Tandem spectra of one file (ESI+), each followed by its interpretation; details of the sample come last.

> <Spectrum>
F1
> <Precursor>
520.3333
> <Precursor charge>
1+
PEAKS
56.050=4;
60.045=2;
70.065=41;
72.081=23;
74.060=5;
84.045=10;
84.081=27;
86.096=48;
87.044=9 [C4H7O2+];
89.060=100 [C4H9O2+];
90.063=5;
102.055=7;
110.071=9;
116.071=18;
120.081=9;
129.102=12;
130.086=6;
131.070=4;
133.086=60 [C6H13O3+];
136.075=8;
140.069=4;
177.112=13 [C8H17O4+];
247.110=2;
257.090=4;
447.346=3;
503.306=4 [C22H47O12+]
Result: Tentative composition C22H50NO12+. Class: Organooxygen compounds. Confidence 0.81. Retention 2.4 min.

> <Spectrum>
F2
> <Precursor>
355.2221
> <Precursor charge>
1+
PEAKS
55.055=3;
56.050=5 [C3H6N+];
70.065=34 [C4H8N+];
72.081=20 [C4H10N+];
81.070=3;
82.065=49 [C5H8N+];
84.044=6 [C4H6NO+];
84.081=100 [C5H10N+];
85.084=6;
86.096=40 [C5H12N+];
98.060=10 [C5H8NO+];
110.071=8;
116.071=30 [C5H10NO2+];
120.081=10 [C8H10N+];
126.055=3;
128.070=6 [C6H10NO2+];
129.102=7 [C6H13N2O+];
130.065=6 [C9H8N+];
130.086=22;
194.118=8 [C11H16NO2+];
206.082=7;
208.133=8 [C12H18NO2+];
210.148=6 [C12H20NO2+];
216.069=13;
224.091=3;
259.106=5;
269.032=6;
274.180=3;
277.117=6;
291.205=18 [C17H27N2O2+];
309.217=25 [C17H29N2O3+];
319.127=11;
320.258=3;
337.174=8;
338.269=12;
355.222=53 [C18H31N2O5+ precursor]
Result: C18H31N2O5+; most likely C18H30N2O5 as [M+H]+. No structure assigned. Confidence 0.76. Retention 2.4 min.

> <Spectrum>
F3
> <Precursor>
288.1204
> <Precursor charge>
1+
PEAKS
67.054=8 [C5H7+];
69.070=9 [C5H9+];
70.065=26 [C4H8N+];
72.081=14 [C4H10N+];
79.054=5 [C6H7+];
81.033=5 [C5H5O+];
81.070=9 [C6H9+];
83.086=5 [C6H11+];
84.081=52 [C5H10N+];
86.096=30 [C5H12N+];
91.054=9 [C7H7+];
93.070=9 [C7H9+];
95.049=9 [C6H7O+];
100.076=27 [C5H10NO+];
105.070=8 [C8H9+];
107.049=8 [C7H7O+];
107.085=8 [C8H11+];
109.064=8 [C7H9O+];
116.071=16 [C5H10NO2+];
120.080=11 [C8H10N+];
123.080=7 [C8H11O+];
130.065=8 [C9H8N+];
130.086=10;
131.085=8 [C10H11+];
133.101=10 [C10H13+];
140.070=8 [C7H10NO2+];
147.116=10 [C11H15+];
148.076=5 [C9H10NO+];
149.096=14 [C10H13O+];
170.060=10 [C11H8NO+];
172.075=12 [C11H10NO+];
193.061=8;
224.091=8 [C11H14NO4+];
228.047=22;
242.103=5;
288.120=100 [C14H19NNaO4+ precursor]
Result: Tentative composition C14H19NNaO4+. Confidence 0.69. Retention 2.4 min.

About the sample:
Sample origin: Mus musculus
Instrument: Q Exactive
Study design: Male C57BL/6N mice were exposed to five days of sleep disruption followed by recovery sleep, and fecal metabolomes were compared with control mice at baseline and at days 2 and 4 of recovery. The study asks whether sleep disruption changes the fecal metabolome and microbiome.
Method: C18 UHPLC, Q Exactive, positive mode
Material: feces
Strain: C57BL/6N
Study: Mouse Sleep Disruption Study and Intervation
